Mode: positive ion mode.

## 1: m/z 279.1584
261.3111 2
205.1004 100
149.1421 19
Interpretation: Ion formula probably C16H23O4+. Observed at 54.9 min.

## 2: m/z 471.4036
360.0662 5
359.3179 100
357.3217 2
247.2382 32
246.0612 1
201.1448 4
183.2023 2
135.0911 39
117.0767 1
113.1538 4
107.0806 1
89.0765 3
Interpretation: The ion is C28H55O5+. This scan alone may not settle the call. Observed at 54.1 min.

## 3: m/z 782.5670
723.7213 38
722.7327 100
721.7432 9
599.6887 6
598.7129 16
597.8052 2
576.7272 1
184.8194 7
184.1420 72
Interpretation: Ion formula probably C44H81NO8P+. Some main peaks are unassigned, so the spectrum may be mixed. Observed at 53.8 min.

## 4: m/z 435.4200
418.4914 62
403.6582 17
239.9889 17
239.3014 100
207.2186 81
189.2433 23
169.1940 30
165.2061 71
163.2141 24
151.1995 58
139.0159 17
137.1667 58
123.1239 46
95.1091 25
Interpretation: The ion is C29H55O2+. This scan alone may not settle the call. Some main peaks are unassigned, so the spectrum may be mixed. Observed at 53.8 min.

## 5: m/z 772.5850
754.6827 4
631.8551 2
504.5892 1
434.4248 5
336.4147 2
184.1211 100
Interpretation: The ion is C43H83NO8P+. This scan alone may not settle the call. Some main peaks are unassigned, so the spectrum may be mixed. Observed at 54.9 min.

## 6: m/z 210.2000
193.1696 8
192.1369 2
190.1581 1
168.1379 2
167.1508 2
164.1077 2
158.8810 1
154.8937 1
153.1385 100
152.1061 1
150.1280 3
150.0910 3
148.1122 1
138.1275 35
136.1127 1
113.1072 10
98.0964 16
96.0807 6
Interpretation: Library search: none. Formula: undetermined. Observed at 54.1 min.

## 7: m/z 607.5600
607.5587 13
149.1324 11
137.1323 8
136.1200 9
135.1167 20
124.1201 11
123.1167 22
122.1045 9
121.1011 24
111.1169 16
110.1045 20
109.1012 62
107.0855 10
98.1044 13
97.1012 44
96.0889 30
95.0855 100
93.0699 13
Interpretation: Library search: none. Formula: undetermined. Fragments with one fitting formula: 109.1012 C8H13+, 97.1012 C7H13+, 95.0855 C7H11+. Observed at 53.7 min.

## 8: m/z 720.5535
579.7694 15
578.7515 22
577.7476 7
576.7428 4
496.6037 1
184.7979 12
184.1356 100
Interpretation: Ion formula probably C39H79NO8P+. This scan alone may not settle the call. Some main peaks are unassigned, so the spectrum may be mixed. Observed at 54.2 min.

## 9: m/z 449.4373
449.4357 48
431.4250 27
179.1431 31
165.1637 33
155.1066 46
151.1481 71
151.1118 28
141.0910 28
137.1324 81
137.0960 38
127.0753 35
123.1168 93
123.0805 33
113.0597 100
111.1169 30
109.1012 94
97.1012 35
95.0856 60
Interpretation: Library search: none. Formula: undetermined. Fragments with one fitting formula: 123.1168 C9H15+, 113.0597 C6H9O2+, 109.1012 C8H13+. Observed at 54.7 min.

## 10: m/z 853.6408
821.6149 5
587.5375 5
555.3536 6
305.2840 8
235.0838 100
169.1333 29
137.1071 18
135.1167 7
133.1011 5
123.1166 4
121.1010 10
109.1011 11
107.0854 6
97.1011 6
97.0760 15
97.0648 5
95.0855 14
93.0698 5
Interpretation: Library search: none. Formula: undetermined. Fragments with one fitting formula: 137.1071 C8H13N2+, 97.0760 C5H9N2+, 95.0855 C7H11+. Observed at 54.8 min.

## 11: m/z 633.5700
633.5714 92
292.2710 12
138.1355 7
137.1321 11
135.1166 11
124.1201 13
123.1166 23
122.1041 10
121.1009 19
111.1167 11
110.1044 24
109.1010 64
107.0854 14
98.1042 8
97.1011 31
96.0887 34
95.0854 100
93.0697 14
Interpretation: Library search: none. Formula: undetermined. Fragments with one fitting formula: 109.1010 C8H13+, 97.1011 C7H13+, 95.0854 C7H11+. Observed at 54.4 min.

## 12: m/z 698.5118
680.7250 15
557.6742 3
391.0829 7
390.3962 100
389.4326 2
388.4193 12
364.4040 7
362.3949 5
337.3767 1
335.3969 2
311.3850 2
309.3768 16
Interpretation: The ion is C39H73NO7P+. This scan alone may not settle the call. Observed at 54.8 min.

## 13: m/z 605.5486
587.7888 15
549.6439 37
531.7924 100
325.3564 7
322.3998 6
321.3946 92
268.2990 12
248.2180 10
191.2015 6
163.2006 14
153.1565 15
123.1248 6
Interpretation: The ion is C39H73O4+. This scan alone may not settle the call. Observed at 54.5 min.

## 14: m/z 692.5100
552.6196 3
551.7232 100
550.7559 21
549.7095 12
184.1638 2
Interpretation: Reads as inorganic or metal-containing ion. Observed at 53.7 min.

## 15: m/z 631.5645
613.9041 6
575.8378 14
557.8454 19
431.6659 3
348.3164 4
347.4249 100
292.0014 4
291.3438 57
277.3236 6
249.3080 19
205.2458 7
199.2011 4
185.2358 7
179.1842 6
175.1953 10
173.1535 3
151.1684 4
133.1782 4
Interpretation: The ion is C41H75O4+. This scan alone may not settle the call. Observed at 54.9 min.

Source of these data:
Source: Homo sapiens
Mass spectrometer: LTQ Orbitrap Velos
Study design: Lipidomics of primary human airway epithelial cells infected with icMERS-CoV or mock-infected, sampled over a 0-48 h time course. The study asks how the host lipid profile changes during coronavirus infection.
Material: primary human airway epithelial cells
Method: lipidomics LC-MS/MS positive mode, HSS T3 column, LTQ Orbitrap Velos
Time: 0 h
Treatment: icMERS-CoV infection
Data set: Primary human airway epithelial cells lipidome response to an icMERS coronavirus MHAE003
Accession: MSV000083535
